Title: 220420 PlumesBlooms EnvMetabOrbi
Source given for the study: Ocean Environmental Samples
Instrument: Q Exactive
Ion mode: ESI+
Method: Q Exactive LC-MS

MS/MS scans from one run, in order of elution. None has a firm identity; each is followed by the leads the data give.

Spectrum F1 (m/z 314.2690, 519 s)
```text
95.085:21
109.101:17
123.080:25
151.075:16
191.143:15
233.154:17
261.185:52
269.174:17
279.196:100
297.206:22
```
Ion formula C18H36NO3+; adduct and structure open. This ion alone may not settle the call. Some main peaks are unassigned, so the spectrum may be mixed.

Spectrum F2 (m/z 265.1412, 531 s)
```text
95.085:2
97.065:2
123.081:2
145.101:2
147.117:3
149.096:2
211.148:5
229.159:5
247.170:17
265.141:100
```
Ion formula C13H22NaO4+; adduct and structure open. This ion alone may not settle the call.

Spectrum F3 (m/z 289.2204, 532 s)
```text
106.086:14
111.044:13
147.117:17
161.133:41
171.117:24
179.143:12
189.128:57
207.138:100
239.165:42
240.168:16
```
Small ions: 106.086 C4H12NO2+.
